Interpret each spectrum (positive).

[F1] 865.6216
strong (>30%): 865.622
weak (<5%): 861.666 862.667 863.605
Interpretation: Ion formula probably C44H90NaO14+. This ion alone may not settle the call. Retention time: 491 s.

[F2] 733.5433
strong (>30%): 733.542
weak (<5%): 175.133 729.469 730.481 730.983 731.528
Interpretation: Ion formula probably C38H78NaO11+. This ion alone may not settle the call. Retention time: 492 s.

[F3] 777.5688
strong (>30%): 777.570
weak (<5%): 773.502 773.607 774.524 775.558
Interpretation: Ion formula probably C40H82NaO12+. This ion alone may not settle the call. Retention time: 490 s.

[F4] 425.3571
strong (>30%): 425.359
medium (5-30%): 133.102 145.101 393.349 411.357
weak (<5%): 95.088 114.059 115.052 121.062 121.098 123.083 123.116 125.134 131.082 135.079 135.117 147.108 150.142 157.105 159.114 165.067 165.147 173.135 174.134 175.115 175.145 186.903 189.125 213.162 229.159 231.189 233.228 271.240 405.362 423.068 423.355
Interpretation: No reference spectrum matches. No formula scored well. Low-mass fragments fit 174.134 C6H16N5O+, 145.101 C11H13+, 135.117 C10H15+. Retention time: 505 s.

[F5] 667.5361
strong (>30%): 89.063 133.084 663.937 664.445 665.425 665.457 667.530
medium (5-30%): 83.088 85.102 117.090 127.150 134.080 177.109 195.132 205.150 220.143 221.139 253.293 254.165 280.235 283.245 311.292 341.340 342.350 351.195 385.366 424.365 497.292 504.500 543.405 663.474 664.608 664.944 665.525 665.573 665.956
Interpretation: Ion formula probably C36H75O10+. Some main peaks are unassigned, so the spectrum may be mixed. Retention time: 495 s.

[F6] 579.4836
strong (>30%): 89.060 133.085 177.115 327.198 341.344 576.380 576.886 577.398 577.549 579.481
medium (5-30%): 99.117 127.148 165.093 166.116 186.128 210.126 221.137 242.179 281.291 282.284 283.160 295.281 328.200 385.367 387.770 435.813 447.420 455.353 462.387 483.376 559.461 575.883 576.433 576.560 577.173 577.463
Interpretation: Ion formula probably C32H67O8+. Some main peaks are unassigned, so the spectrum may be mixed. Retention time: 497 s.

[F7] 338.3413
strong (>30%): 338.342 [C22H44NO+ precursor]
medium (5-30%): 83.086 [C6H11+] 95.086 [C7H11+] 97.101 [C7H13+] 303.308 321.314 [C22H41O+ (loss of NH3)] 322.319
weak (<5%): 81.071 83.051 85.100 [C6H13+] 100.074 107.086 [C8H11+] 109.102 [C8H13+] 111.081 [C7H11O+] 111.120 121.106 123.040 123.118 125.083 125.097 [C8H13O+] 125.132 [C9H17+] 128.106 128.128 137.132 [C10H17+] 139.143 142.123 [C8H16NO+] 163.145 170.158 184.169 [C11H22NO+] 185.190 [C12H25O+] 198.187 223.207 226.229 254.250 282.286 304.301 [C21H38N+ (loss of CH6O)]
Interpretation: Probably FA 22:1 amide, C22H43NO, as [M+H]+. (p = 0.75). Retention time: 495 s.

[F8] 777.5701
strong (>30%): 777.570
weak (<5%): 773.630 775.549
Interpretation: Ion formula probably C40H82NaO12+. This ion alone may not settle the call. Retention time: 491 s.

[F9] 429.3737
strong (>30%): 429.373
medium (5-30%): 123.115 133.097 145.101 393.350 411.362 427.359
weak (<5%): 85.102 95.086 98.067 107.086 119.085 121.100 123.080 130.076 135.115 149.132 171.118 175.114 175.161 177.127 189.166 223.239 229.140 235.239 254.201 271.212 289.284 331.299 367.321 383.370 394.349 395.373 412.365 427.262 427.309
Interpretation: Composition C29H49O2+; not identified further. Retention time: 500 s.

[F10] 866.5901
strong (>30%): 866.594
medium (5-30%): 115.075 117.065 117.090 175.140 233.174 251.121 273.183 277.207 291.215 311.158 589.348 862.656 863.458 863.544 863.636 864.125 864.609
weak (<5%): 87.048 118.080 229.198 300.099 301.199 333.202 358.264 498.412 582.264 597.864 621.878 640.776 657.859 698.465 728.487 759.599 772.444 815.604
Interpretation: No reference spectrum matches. No formula scored well. Low-mass fragments fit 117.065 C4H9N2O2+, 115.075 C6H11O2+. Retention time: 515 s.

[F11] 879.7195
strong (>30%): 451.355
medium (5-30%): 125.059 [C7H9O2+] 135.117 [C10H15+] 188.055 223.145 244.166 289.195 [C22H25+] 315.168 347.238 393.320 426.191 433.294 442.224 451.408 452.359 469.366 470.391 492.382 505.340 629.438 737.502 792.615 841.547 864.692 868.780 875.624 876.614 876.823 877.095 877.623
weak (<5%): 123.082 336.165 441.237 478.296 821.904 876.425
Interpretation: Ion formula probably C58H96NaO4+. This scan alone may not settle the call. (p = 0.87). Retention time: 503 s.

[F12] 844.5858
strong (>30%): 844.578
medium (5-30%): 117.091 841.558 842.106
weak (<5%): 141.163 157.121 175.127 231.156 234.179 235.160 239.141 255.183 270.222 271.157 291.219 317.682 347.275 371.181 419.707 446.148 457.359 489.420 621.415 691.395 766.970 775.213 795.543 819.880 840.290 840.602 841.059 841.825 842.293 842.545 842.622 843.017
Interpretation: Ion formula probably C47H84NNaO8P+. This ion alone may not settle the call. Retention time: 517 s.

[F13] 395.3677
strong (>30%): 395.367 [C29H47+ precursor]
medium (5-30%): 81.071 [C6H9+] 85.099 111.118 131.085 [C10H11+] 133.101 [C10H13+] 145.101 [C11H13+] 147.118 157.100 159.116 [C12H15+] 161.131 [C12H17+] 199.148 [C15H19+] 255.208
weak (<5%): 83.087 93.070 [C7H9+] 95.084 [C7H11+] 97.100 [C7H13+] 105.069 [C8H9+] 107.085 [C8H11+] 109.101 [C8H13+] 117.069 [C9H9+] 121.101 [C9H13+] 123.118 134.101 135.110 142.076 146.104 165.163 [C12H21+] 173.135 185.136 187.148 [C14H19+] 201.162 213.162 215.180 [C16H23+] 241.194 [C18H25+] 275.278
Interpretation: Composition C29H47+; not identified further. This scan alone may not settle the call. (p = 0.95). Retention time: 492 s.

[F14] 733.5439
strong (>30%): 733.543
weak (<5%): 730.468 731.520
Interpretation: Ion formula probably C38H78NaO11+. This ion alone may not settle the call. Retention time: 493 s.

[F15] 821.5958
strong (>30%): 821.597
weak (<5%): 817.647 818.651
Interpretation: Ion formula probably C42H86NaO13+. This ion alone may not settle the call. Retention time: 491 s.

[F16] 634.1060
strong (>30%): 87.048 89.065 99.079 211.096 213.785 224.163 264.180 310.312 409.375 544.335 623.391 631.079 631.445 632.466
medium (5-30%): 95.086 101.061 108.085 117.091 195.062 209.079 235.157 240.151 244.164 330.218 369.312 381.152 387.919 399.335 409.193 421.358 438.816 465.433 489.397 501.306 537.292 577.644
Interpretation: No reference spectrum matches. No formula scored well. Low-mass fragments fit 117.091 C6H13O2+, 95.086 C7H11+. Retention time: 517 s.
